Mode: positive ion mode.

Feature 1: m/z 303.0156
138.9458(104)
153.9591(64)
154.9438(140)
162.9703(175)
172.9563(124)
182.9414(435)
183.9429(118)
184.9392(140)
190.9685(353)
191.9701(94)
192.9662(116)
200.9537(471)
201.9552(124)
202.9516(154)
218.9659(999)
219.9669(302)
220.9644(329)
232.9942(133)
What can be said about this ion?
Reads as inorganic or metal-containing ion. Confidence 0.80. It comes off at 12 s.

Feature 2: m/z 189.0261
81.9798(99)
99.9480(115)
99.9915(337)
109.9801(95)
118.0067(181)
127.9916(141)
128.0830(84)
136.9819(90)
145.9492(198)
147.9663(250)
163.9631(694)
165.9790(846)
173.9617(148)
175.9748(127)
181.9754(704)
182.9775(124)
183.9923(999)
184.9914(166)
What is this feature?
Reads as inorganic or metal-containing ion. Confidence 0.80. It comes off at 13 s.

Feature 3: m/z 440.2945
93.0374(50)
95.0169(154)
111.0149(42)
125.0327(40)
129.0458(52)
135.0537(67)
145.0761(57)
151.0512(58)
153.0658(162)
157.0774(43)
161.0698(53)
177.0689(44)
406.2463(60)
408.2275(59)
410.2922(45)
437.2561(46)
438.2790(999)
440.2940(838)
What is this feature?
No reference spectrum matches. No confident formula. By mass alone: 153.0658 C7H9N2O2+. It comes off at 21 s.

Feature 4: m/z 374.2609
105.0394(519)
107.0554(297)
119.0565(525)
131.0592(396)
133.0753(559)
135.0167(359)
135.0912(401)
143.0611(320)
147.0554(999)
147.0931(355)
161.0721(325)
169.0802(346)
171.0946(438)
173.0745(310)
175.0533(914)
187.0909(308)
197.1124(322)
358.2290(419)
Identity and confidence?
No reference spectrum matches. No confident formula. By mass alone: 135.0912 C8H11N2+. It comes off at 25 s.

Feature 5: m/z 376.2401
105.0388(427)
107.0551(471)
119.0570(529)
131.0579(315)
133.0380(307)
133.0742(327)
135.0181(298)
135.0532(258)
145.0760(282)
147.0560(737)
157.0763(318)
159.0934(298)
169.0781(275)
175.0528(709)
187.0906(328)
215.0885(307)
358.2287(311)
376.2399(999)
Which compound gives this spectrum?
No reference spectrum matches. No confident formula. Precursor loses H2O to 358.2287. It comes off at 30 s.

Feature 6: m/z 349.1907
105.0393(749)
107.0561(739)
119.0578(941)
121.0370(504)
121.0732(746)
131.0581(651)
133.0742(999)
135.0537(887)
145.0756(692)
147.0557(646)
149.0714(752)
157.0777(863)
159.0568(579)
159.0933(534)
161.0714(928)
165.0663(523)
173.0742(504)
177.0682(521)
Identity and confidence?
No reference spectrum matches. No confident formula. It comes off at 47 s.

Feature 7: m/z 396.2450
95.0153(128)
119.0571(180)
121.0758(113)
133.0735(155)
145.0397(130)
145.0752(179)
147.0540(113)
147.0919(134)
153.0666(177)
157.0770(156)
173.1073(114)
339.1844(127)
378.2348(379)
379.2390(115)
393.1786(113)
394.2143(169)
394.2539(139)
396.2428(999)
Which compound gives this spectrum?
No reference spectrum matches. No confident formula. Precursor loses H2O to 378.2348. By mass alone: 173.1073 C11H13N2+. It comes off at 59 s.

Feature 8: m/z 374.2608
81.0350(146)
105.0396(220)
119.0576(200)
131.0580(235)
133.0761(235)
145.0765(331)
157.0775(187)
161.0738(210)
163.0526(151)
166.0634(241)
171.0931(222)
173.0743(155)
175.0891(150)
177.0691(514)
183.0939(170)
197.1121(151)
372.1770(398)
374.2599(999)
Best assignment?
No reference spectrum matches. No confident formula. It comes off at 76 s.

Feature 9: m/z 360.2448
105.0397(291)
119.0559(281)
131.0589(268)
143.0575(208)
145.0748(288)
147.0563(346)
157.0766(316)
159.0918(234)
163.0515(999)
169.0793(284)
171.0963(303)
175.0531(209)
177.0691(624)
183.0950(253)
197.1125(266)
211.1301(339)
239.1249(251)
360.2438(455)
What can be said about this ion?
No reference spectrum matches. No confident formula. It comes off at 77 s.

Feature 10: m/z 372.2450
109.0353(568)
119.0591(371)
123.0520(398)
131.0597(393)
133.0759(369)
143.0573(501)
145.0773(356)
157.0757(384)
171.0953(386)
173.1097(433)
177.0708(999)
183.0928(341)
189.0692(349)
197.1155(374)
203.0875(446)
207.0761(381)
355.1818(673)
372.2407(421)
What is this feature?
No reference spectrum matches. No confident formula. It comes off at 77 s.

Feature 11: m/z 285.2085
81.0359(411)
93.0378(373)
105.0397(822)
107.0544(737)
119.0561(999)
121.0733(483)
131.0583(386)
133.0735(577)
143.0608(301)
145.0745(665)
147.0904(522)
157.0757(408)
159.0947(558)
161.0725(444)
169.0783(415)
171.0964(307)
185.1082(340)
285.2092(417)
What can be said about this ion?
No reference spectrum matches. No confident formula. By mass alone: 143.0608 C9H7N2+. It comes off at 97 s.

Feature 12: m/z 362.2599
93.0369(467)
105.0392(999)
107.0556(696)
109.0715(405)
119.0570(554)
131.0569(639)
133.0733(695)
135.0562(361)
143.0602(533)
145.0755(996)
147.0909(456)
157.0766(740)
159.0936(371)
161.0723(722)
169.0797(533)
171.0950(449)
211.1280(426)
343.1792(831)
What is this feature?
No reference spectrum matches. No confident formula. By mass alone: 143.0602 C9H7N2+. It comes off at 112 s.

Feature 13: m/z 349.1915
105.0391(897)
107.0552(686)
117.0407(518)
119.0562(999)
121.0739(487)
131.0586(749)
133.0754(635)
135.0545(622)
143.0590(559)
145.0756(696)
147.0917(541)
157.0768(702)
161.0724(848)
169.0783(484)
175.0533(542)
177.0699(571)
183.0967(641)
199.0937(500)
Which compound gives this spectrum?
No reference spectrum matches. No confident formula. It comes off at 121 s.

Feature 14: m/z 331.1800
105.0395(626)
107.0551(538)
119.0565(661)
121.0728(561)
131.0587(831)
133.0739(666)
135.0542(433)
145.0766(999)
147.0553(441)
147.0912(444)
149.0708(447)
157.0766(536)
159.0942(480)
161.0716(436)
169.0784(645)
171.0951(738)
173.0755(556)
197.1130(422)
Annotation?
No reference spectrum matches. No confident formula. It comes off at 124 s.

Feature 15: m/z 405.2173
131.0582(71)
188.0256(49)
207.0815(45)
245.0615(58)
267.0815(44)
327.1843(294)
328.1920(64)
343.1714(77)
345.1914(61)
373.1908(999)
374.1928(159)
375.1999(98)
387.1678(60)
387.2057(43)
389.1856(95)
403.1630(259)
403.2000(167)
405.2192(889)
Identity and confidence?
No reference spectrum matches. Tentative formulas, best first: C17H33N4O5S+ (score 0.09, explains 53%). Precursor loses CH4O to 373.1908. It comes off at 133 s.

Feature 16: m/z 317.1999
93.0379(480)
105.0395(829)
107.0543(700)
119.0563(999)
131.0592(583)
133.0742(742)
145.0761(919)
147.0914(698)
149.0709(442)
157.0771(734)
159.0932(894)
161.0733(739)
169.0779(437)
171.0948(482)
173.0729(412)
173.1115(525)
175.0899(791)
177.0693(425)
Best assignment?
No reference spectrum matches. No confident formula. It comes off at 143 s.

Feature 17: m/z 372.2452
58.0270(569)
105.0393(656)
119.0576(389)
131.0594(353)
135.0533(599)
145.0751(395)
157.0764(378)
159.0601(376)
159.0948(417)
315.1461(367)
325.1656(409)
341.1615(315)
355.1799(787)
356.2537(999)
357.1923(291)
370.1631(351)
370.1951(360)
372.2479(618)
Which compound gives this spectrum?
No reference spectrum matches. No confident formula. It comes off at 162 s.

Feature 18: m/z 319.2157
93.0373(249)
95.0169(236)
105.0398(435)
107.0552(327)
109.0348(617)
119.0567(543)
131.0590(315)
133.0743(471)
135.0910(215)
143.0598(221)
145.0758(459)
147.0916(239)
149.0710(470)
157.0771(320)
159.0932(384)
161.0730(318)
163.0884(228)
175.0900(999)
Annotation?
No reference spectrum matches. No confident formula. It comes off at 176 s.

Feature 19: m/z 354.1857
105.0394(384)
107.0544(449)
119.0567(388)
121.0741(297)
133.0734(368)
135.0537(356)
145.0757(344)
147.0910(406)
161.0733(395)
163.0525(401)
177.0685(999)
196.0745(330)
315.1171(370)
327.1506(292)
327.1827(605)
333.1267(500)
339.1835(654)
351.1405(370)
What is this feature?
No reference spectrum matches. No confident formula. It comes off at 200 s.

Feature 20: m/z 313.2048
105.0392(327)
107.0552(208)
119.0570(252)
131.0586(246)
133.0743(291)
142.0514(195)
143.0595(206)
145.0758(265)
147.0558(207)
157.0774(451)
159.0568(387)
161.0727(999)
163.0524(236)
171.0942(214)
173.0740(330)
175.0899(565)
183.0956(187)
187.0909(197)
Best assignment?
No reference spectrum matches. No confident formula. It comes off at 203 s.

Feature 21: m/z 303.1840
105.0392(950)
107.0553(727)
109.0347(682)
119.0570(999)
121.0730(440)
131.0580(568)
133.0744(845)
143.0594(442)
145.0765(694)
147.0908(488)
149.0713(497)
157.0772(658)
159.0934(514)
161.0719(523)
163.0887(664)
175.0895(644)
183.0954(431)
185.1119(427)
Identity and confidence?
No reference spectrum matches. No confident formula. It comes off at 209 s.

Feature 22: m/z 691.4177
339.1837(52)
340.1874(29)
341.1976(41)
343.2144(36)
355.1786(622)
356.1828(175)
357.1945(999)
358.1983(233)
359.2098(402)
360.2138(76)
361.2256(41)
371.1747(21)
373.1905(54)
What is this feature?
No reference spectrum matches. Tentative formulas, best first: C37H59N2O10+ (score 0.22, explains 96%). It comes off at 216 s.

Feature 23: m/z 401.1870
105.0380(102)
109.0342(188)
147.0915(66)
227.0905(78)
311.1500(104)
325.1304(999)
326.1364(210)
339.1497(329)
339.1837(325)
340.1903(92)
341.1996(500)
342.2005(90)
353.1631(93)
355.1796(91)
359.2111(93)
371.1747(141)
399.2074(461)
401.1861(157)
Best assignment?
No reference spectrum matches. No confident formula. Precursor loses CH2O to 371.1747. It comes off at 239 s.

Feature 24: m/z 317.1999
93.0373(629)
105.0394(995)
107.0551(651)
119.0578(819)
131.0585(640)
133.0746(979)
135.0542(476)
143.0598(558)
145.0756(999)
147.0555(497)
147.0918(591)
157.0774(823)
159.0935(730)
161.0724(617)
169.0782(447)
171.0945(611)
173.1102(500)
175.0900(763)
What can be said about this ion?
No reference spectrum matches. No confident formula. It comes off at 244 s.

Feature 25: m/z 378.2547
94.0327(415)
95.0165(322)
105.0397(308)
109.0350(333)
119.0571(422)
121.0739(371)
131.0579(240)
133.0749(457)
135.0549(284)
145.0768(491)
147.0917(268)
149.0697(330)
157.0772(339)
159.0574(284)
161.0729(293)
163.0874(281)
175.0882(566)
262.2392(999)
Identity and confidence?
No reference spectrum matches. No confident formula. By mass alone: 135.0549 C7H7N2O+. It comes off at 260 s.

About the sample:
Species: Lobophytum sp.
MS platform: maXis
Run details: material: soft coral extract
Data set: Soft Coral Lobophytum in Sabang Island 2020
